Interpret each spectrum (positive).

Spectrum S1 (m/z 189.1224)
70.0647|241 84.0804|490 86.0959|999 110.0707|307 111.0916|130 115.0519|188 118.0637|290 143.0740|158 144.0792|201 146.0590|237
Assigned ions: 118.0637 C8H8N+, 111.0916 C6H11N2+, 86.0959 C5H12N+, 84.0804 C5H10N+, 70.0647 C4H8N+. C8H17N2O3+; most likely C8H16N2O3 as [M+H]+. No structure assigned. (p = 0.83). It comes off at 0.5 min.

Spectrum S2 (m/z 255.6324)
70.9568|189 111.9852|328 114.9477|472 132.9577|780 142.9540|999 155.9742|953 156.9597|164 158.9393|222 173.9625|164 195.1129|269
Reads as inorganic or metal-containing ion. (p = 0.80). It comes off at 0.9 min.

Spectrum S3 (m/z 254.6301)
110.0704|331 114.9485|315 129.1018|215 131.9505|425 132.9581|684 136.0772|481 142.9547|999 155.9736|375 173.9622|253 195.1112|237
Reads as inorganic or metal-containing ion. This scan alone may not settle the call. (p = 0.78). It comes off at 1.9 min.

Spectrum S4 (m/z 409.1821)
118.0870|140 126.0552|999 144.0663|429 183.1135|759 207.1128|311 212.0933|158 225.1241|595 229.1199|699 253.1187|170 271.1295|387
C16H29N2O10+; most likely C16H28N2O10 as [M+H]+. No structure assigned. This scan alone may not settle the call. (p = 0.74). It comes off at 1.9 min.

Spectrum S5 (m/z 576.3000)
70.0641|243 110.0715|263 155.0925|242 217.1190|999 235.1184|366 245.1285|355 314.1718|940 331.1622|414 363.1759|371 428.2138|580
Tentative composition C23H42N7O10+. The call may need more than this one scan. (p = 0.61). It comes off at 2.4 min.

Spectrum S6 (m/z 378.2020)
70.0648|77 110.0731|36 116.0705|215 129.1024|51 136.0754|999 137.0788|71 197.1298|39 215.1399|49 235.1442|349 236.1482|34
Main product ions: 235.1442 C13H19N2O2+, 136.0754 C8H10NO+, 116.0705 C5H10NO2+. Likely Tyr-Val-Pro, CC(C)C(NC(=O)C(N)Cc1ccc(O)cc1)C(=O)N1CCCC1C(=O)O or a close isomer (C19H27N3O5, [M+H]+). Class: Carboxylic acids and derivatives. (p = 0.76). It comes off at 2.2 min.
Ranked candidates for C19H27N3O5 [M+H]+: Tyr-Val-Pro, CC(C)C(NC(=O)C(N)Cc1ccc(O)cc1)C(=O)N1CCCC1C(=O)O (0.76); other (0.24)

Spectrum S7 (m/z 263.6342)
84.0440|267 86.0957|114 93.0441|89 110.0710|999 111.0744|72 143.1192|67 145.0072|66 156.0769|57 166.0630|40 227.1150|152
Unassigned. It comes off at 2.0 min.

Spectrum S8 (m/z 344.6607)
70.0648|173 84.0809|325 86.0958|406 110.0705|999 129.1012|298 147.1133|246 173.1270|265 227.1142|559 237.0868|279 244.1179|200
Small ions: 86.0958 C5H12N+, 84.0809 C5H10N+, 70.0648 C4H8N+. Often a marker: 86.0958 (leucine or isoleucine immonium), 84.0809 (lysine or pipecolate immonium), 70.0648 (proline immonium); isomers are possible. It comes off at 2.0 min.

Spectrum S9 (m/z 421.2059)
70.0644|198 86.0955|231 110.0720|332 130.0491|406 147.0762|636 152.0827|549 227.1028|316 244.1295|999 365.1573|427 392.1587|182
Small ions: 86.0955 C5H12N+, 70.0644 C4H8N+. Often a marker: 86.0955 (leucine or isoleucine immonium), 70.0644 (proline immonium); isomers are possible. It comes off at 2.3 min.

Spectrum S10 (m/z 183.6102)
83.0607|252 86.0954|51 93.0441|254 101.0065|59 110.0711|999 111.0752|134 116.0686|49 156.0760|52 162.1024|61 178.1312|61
Not annotated. It comes off at 0.6 min.

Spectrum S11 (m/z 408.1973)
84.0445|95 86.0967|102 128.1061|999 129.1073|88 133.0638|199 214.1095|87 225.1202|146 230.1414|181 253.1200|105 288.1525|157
Small ions: 86.0967 C5H12N+, 84.0445 C4H6NO+. It comes off at 1.0 min.

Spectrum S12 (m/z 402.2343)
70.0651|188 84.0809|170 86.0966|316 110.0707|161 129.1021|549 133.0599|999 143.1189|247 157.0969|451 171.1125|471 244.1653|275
C17H32N5O6+; most likely C17H31N5O6 as [M+H]+. No structure assigned. This scan alone may not settle the call. (p = 0.90). It comes off at 2.1 min.

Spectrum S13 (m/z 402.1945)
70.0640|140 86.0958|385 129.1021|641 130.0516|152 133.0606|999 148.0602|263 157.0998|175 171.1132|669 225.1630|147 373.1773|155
Small ions: 86.0958 C5H12N+, 70.0640 C4H8N+. Often a marker: 86.0958 (leucine or isoleucine immonium); isomers are possible. It comes off at 2.0 min.

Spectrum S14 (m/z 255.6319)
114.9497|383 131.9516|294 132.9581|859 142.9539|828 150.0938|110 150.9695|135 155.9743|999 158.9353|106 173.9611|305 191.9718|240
Reads as inorganic or metal-containing ion. (p = 0.80). It comes off at 1.5 min.

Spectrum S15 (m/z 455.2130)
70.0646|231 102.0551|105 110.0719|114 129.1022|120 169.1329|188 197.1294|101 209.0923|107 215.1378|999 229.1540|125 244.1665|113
Fragment formulas: 229.1540 C11H21N2O3+, 215.1378 C10H19N2O3+, 169.1329 C9H17N2O+, 129.1022 C6H13N2O+, 110.0719 C5H8N3+, 70.0646 C4H8N+. Tentative composition C20H31N4O8+. (p = 0.86). It comes off at 2.4 min.
Ranked candidates for C20H32N4O9 [M+H-H2O]+: CC(C)C(NC(=O)C1CCCN1C(=O)C(CCC(=O)O)NC(=O)C(N)CCC(=O)O)C(=O)O (in silico) (0.19); other (0.81)

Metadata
Mass spectrometer: impact
Study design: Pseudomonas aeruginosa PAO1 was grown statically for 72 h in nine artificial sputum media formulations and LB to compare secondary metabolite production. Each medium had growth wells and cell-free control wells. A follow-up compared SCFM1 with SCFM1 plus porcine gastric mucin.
This injection: time: 72 h; run type: medium control; setting: static 24-well plate, 37 C; medium: LB
Study: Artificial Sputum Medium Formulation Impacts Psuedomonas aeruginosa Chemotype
